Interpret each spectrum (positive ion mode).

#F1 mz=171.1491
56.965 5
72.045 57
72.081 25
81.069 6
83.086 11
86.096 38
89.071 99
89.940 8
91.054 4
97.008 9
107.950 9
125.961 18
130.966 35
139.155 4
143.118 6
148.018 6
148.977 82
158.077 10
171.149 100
[M+H]+ of C9H18N2O; best candidate, uncertain: 3-Cyclohexyl-1,1-dimethylurea, CN(C)C(=O)NC1CCCCC1. RT 178 s.
Annotated peaks: m/z 72.045 C3H6NO+ (C6H13N lost) | m/z 72.081 C4H10N+ (C5H9NO lost) | m/z 81.069 C6H9+ (C3H10N2O lost) | m/z 83.086 C6H11+ (C3H8N2O lost) | m/z 86.096 C5H12N+ (C4H7NO lost) | m/z 89.071 C3H9N2O+ (C6H10 lost) | m/z 91.054 C7H7+ (C2H12N2O lost) | m/z 143.118 C7H15N2O+ (C2H4 lost) | m/z 171.149 C9H19N2O+ (precursor)
Ranked candidates for C9H18N2O [M+H]+: 3-Cyclohexyl-1,1-dimethylurea, CN(C)C(=O)NC1CCCCC1, p=58% | not listed, p=42%

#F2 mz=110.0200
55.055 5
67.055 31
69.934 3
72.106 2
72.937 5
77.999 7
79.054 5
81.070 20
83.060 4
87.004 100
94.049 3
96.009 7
Likely magnesium adduct ion: MgC2H4N3O+. This scan alone may not settle the call. RT 172 s.

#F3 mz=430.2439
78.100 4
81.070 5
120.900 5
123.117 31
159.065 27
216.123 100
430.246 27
[M+H]+ of C21H35NO8, probably COC(=O)CCC(=O)OCCN1C(C)(C)CC(OC(=O)CCC(=O)OC)CC1(C)C. RT 187 s.
Annotated peaks: m/z 81.070 C6H9+ | m/z 123.117 C9H15+ | m/z 159.065 C7H11O4+ (piece *CCOC(=O)CCC(=O)OC) | m/z 216.123 C10H18NO4+ | m/z 430.246 C21H36NO8+ (precursor)
Ranked candidates for C21H35NO8 [M+H]+: COC(=O)CCC(=O)OCCN1C(C)(C)CC(OC(=O)CCC(=O)OC)CC1(C)C, p=76% | not listed, p=24%

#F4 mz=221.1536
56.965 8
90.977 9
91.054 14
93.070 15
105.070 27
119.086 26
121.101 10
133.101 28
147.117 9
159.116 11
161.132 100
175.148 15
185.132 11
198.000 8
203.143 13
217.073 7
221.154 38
C14H21O2+; most likely C14H20O2 as [M+H]+. No structure assigned. RT 178 s.
Annotated peaks: m/z 91.054 C7H7+ | m/z 93.070 C7H9+ | m/z 105.070 C8H9+ | m/z 119.086 C9H11+ | m/z 121.101 C9H13+ | m/z 133.101 C10H13+ (C4H8O2 lost) | m/z 147.117 C11H15+ (C3H6O2 lost) | m/z 159.116 C12H15+ (C2H6O2 lost) | m/z 161.132 C12H17+ (C2H4O2 lost) | m/z 175.148 C13H19+ (CH2O2 lost) | m/z 185.132 C14H17+ (2 H2O lost) | m/z 203.143 C14H19O+ (H2O lost) | m/z 221.154 C14H21O2+ (precursor)

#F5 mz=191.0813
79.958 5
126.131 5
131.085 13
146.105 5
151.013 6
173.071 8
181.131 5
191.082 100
C10H11N2O2+; most likely C10H10N2O2 as [M+H]+. No structure assigned. RT 173 s.

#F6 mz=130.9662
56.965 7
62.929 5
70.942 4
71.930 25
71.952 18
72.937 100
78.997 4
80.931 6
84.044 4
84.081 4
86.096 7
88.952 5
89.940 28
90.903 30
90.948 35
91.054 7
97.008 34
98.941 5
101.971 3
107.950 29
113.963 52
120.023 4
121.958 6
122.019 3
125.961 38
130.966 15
Reads as inorganic or metal-containing ion. RT 181 s.

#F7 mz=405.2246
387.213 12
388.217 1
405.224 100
C21H34NaO6+; most likely C21H34O6 as [M+Na]+. No structure assigned. RT 175 s.
Annotated peaks: m/z 387.213 C21H32NaO5+ (H2O lost) | m/z 405.224 C21H34NaO6+ (precursor)
Ranked candidates for C21H34O6 [M+Na]+: Sarcostin, CC(O)C1(O)CCC2(O)C3(O)CC=C4CC(O)CCC4(C)C3CC(O)C12C, p=16% | CC(O)C1(O)CCC2(O)C3CC=C4CC(O)CCC4(C)C3C(O)C2(O)C1C, p=3% | not listed, p=81%

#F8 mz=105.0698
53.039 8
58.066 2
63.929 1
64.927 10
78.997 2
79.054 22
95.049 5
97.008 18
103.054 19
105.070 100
The ion is C8H9+. This scan alone may not settle the call. RT 182 s.

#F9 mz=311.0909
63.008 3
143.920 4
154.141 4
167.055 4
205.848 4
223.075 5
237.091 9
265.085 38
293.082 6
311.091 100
C18H15O5+; most likely C18H14O5 as [M+H]+. No structure assigned. RT 171 s.
Annotated peaks: m/z 63.008 CH3O3+ | m/z 223.075 C15H11O2+ (C3H4O3 lost) | m/z 237.091 C16H13O2+ (C2H2O3 lost) | m/z 265.085 C17H13O3+ (CH2O2 lost) | m/z 311.091 C18H15O5+ (precursor)

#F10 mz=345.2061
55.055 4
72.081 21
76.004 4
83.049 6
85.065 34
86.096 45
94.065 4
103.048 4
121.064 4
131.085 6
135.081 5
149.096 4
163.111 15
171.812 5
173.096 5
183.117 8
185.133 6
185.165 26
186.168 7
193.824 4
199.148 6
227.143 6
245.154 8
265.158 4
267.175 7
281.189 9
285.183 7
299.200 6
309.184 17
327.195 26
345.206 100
Neutral losses: H2O to 327.195, 2 H2O to 309.184, CH2O2 + H2O to 281.189, C6H10O4 to 199.148. Fragments with one fitting formula: 163.111 C11H15O+, 149.096 C10H13O+, 135.081 C9H11O+, 131.085 C10H11+, 121.064 C8H9O+, 94.065 C6H8N+, 86.096 C5H12N+, 85.065 C5H9O+, 83.049 C5H7O+, 72.081 C4H10N+, 55.055 C4H7+. Commonly read as 86.096 (leucine or isoleucine immonium), though other structures fit. RT 173 s.

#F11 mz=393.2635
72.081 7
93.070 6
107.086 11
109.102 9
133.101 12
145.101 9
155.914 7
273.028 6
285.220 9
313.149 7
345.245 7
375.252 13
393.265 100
Best ion formula, uncertain: C23H37O5+. RT 187 s.
Annotated peaks: m/z 93.070 C7H9+ | m/z 107.086 C8H11+ | m/z 109.102 C8H13+ | m/z 133.101 C10H13+ | m/z 145.101 C11H13+ | m/z 285.220 C20H29O+ | m/z 375.252 C23H35O4+ (H2O lost) | m/z 393.265 C23H37O5+ (precursor)
Ranked candidates for C23H36O5 [M+H]+: CC12CCC(O)CC1CCC1C2CCC2(C)C1CCC21OCOC12COCO2, p=12% | CC12CCC(O)CC1CC1(OCCO1)C1C2CCC2(C)C1CCC21OCCO1, p=9% | CC1=C2C(C)C(=O)C3(C)C(C)CC4OCC4(O)C3C(C)C(O)(CC1O)C2(C)C, p=7% | not listed, p=72%

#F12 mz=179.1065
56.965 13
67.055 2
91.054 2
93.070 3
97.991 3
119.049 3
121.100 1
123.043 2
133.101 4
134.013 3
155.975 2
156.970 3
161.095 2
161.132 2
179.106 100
The ion is C11H15O2+. This scan alone may not settle the call. RT 176 s.

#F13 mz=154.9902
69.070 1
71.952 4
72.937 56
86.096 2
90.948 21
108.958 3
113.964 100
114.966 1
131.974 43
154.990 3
Reads as inorganic or metal-containing ion. RT 167 s.

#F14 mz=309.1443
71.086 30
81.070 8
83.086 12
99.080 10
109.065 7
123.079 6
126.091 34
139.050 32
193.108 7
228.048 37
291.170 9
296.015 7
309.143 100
C15H21N2O5+; most likely C15H20N2O5 as [M+H]+. No structure assigned. This scan alone may not settle the call. RT 188 s.
Annotated peaks: m/z 71.086 C5H11+ | m/z 81.070 C6H9+ | m/z 83.086 C6H11+ | m/z 99.080 C6H11O+ | m/z 109.065 C7H9O+ | m/z 123.079 C8H11O+ | m/z 126.091 C7H12NO+ | m/z 139.050 C6H7N2O2+ | m/z 309.143 C15H21N2O5+ (precursor)

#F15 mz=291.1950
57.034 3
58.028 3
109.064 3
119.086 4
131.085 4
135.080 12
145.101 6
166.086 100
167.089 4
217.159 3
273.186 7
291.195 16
Best ion formula, uncertain: C18H27O3+. Much of the strong signal is not assigned to this ion. RT 183 s.

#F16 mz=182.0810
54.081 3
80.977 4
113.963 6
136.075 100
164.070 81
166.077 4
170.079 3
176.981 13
C9H12NO3+; most likely C9H11NO3 as [M+H]+. No structure assigned. RT 170 s.
Annotated peaks: m/z 136.075 C8H10NO+ (CH2O2 lost) | m/z 164.070 C9H10NO2+ (H2O lost)
Ranked candidates for C9H11NO3 [M+H]+: Tyrosine, NC(Cc1ccc(O)cc1)C(=O)O, p=13% | not listed, p=87%

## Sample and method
Sample origin: Rattus
Mass spectrometer: Q Exactive
Preparation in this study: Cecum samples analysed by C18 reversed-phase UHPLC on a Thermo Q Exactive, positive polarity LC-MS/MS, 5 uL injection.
Material: cecum
Method: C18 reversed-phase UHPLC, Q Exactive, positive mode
Dataset: SEED - Rat Cecum
